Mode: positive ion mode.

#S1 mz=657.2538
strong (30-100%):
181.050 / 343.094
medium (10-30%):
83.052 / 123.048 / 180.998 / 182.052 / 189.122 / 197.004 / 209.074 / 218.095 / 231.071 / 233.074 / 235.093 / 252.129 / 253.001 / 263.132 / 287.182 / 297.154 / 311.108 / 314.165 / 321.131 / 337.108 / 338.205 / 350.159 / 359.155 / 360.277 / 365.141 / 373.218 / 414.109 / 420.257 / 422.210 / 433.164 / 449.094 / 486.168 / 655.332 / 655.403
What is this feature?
Best ion formula, uncertain: C34H41O13+. This scan alone may not settle the call. tR 3.8 min.
Annotated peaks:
- 180.998 = C4H5O8+
- 181.050 = C9H9O4+
- 231.071 = C6H15O9+
- 297.154 = C12H25O8+
- 311.108 = C22H15O2+
- 337.108 = C20H17O5+
- 343.094 = C22H15O4+
- 359.155 = C13H27O11+
- 373.218 = C26H29O2+
- 433.164 = C26H25O6+

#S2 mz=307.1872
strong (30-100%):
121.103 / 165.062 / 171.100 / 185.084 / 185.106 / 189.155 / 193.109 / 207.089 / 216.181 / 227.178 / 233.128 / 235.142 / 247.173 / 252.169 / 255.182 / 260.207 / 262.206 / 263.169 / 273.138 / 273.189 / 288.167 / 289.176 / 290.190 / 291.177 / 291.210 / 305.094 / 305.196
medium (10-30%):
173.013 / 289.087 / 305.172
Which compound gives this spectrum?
Losses from the precursor: H2O to 289.176. Candidate ion formulas, none certain: C13H27N2O6+ 0.41. tR 3.8 min.

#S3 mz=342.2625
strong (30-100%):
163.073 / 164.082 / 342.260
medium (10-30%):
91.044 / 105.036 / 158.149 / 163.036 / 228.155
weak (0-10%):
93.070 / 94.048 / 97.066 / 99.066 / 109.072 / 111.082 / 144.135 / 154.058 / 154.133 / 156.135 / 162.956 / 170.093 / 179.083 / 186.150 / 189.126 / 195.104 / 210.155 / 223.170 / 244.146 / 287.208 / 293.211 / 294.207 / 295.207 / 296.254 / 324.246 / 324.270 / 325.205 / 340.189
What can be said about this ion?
Best ion formula, uncertain: C19H36NO4+. The call may need more than this one scan. Some main peaks are unassigned, so the spectrum may be mixed. tR 3.9 min.

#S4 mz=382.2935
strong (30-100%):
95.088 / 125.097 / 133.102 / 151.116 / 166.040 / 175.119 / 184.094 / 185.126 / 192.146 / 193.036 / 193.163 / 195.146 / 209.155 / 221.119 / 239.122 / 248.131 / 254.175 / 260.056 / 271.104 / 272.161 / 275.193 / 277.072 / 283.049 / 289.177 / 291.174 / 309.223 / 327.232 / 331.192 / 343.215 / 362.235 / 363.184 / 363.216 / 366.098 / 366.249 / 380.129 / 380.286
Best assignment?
Best ion formula, uncertain: C22H40NO4+. Some main peaks are unassigned, so the spectrum may be mixed. tR 4.4 min.

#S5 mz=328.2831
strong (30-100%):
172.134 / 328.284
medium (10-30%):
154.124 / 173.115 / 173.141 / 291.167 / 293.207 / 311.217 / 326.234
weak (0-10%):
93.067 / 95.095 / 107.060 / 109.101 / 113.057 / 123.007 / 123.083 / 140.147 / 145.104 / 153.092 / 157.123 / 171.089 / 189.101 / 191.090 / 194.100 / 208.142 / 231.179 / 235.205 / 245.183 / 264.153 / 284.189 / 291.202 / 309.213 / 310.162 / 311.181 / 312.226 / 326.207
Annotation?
Best ion formula, uncertain: C19H38NO3+. tR 4.5 min.
Annotated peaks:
- 109.101 = C8H13+
- 153.092 = C9H13O2+
- 154.124 = C9H16NO+
- 157.123 = C9H17O2+
- 172.134 = C9H18NO2+
- 235.205 = C16H27O+ (loss of C3H11NO2)
- 328.284 = precursor

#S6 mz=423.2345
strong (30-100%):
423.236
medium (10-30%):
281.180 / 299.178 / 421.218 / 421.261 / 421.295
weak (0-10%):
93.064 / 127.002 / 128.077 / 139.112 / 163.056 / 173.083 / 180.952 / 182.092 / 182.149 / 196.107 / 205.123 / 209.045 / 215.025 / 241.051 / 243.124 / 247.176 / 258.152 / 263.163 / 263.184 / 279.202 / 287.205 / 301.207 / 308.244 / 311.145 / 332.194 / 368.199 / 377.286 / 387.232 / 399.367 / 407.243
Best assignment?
Best ion formula, uncertain: C21H36NaO7+. This ion alone may not settle the call. tR 4.5 min.

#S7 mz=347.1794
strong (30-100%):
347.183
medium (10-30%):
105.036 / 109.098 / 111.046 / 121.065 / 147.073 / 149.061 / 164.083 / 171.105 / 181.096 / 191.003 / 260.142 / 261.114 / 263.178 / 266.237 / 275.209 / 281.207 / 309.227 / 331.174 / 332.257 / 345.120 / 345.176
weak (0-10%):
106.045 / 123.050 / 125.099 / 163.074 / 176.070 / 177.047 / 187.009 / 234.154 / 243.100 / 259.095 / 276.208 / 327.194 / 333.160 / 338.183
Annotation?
Best ion formula, uncertain: C18H28NaO5+. This ion alone may not settle the call. tR 4.6 min.

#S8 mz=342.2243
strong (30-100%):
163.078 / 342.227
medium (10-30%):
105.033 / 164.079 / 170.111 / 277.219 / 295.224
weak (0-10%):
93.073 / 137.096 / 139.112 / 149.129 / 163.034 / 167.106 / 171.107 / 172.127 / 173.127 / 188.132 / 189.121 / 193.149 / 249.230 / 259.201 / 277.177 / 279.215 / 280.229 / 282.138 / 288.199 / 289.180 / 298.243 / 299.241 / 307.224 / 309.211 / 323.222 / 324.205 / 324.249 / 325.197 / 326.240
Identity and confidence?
Best ion formula, uncertain: C18H32NO5+. This scan alone may not settle the call. Some main peaks are unassigned, so the spectrum may be mixed. tR 4.6 min.

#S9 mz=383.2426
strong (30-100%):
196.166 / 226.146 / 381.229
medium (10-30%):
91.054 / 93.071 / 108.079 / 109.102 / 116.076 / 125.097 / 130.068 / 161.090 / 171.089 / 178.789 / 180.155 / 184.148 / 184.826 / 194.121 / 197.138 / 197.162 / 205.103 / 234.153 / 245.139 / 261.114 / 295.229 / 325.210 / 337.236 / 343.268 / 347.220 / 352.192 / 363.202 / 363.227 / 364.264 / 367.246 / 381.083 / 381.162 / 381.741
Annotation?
Losses from the precursor: 2 H2O to 347.220, CH2O2 to 337.236. Small ions: 109.102 C8H13+, 93.071 C7H9+. tR 4.6 min.

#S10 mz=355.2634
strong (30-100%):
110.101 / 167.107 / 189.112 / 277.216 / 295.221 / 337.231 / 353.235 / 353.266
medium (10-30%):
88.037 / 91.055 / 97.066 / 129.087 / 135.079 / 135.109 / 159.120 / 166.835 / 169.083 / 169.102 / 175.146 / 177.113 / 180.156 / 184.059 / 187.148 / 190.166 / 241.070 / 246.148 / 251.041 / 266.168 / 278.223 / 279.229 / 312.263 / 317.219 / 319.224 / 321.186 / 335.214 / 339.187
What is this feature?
Losses from the precursor: C6H6 to 277.216. Small ions: 97.066 C6H9O+. tR 4.7 min.

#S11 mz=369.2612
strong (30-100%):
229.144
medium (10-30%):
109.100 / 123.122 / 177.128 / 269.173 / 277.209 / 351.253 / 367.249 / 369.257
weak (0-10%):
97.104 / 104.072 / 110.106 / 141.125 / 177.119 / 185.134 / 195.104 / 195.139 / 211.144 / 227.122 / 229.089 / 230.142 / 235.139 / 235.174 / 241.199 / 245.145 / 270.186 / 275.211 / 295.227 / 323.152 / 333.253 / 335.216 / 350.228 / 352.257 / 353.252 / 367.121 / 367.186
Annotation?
Best ion formula, uncertain: C21H37O5+. This scan alone may not settle the call. tR 5.0 min.
Annotated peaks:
- 109.100 = C8H13+
- 177.128 = C12H17O+
- 185.134 = C14H17+
- 195.104 = C11H15O3+
- 195.139 = C12H19O2+
- 229.144 = C12H21O4+
- 269.173 = C15H25O4+
- 295.227 = C18H31O3+ (loss of C3H6O2)
- 351.253 = C21H35O4+ (loss of H2O)

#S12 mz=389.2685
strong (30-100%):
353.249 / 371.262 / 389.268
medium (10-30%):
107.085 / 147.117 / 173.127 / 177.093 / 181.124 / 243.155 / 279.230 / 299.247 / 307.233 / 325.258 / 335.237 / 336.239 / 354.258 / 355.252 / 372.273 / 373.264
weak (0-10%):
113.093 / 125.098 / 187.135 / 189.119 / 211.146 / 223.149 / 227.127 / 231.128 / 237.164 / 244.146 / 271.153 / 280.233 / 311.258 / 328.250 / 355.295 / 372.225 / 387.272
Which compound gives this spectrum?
Best ion formula, uncertain: C24H37O4+. tR 5.2 min.
Structure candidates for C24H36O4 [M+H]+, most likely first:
- 3,12-Diketocholanic acid, CC(CCC(=O)O)C1CCC2C3CCC4CC(=O)CCC4(C)C3CC(=O)C12C, p=9%
- 3beta-Hydroxy-11-oxo-5beta-chol-8-en-24-oic Acid, CC(CCC(=O)O)C1CCC2C3=C(C(=O)CC21C)C1(C)CCC(O)CC1CC3, p=4%
- none of these, p=87%
Annotated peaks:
- 107.085 = C8H11+
- 125.098 = C8H13O+
- 147.117 = C11H15+
- 181.124 = C11H17O2+
- 211.146 = C16H19+
- 227.127 = C12H19O4+
- 279.230 = C18H31O2+
- 335.237 = C24H31O+ (loss of 3 H2O)
- 353.249 = C24H33O2+ (loss of 2 H2O)
- 371.262 = C24H35O3+ (loss of H2O)
- 389.268 = precursor

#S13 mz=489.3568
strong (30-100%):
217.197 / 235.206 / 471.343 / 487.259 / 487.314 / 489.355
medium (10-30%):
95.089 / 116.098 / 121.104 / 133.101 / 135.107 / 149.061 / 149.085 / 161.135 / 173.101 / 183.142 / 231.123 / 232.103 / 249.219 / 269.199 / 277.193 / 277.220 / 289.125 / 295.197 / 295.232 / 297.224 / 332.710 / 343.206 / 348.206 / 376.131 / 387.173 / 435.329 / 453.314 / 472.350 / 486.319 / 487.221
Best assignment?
Best ion formula, uncertain: C30H49O5+. Some main peaks are unassigned, so the spectrum may be mixed. tR 5.4 min.

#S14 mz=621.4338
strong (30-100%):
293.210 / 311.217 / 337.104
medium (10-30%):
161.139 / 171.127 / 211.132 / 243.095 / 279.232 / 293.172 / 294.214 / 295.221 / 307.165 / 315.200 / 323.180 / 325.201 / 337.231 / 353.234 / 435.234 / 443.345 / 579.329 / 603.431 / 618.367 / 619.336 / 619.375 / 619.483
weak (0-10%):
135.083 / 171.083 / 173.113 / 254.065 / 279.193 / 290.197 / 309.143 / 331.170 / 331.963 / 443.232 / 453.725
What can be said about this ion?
Best ion formula, uncertain: C36H61O8+. This ion alone may not settle the call. tR 5.7 min.

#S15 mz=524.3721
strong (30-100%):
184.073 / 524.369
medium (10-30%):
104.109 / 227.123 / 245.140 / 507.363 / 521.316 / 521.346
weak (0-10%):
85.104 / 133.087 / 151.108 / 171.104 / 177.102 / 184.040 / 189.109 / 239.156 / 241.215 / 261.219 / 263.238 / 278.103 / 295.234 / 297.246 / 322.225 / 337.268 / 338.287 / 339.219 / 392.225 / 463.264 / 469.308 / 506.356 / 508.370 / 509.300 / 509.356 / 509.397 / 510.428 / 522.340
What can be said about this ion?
Best ion formula, uncertain: C26H55NO7P+. tR 6.5 min.

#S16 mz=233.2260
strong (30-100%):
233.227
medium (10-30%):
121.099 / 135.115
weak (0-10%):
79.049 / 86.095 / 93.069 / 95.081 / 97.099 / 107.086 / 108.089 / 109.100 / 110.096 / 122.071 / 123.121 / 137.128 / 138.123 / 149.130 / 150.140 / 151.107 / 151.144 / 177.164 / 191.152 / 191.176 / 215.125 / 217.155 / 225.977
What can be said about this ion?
Losses from the precursor: C4H8 to 177.164. tR 6.5 min.

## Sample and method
Source: Homo sapiens
MS platform: maXis
Extract: 80% methanol
Clinical group: deceased
Treatment: decomposition of donor body outdoors
Method: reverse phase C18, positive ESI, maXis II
Material: skin swab
Study: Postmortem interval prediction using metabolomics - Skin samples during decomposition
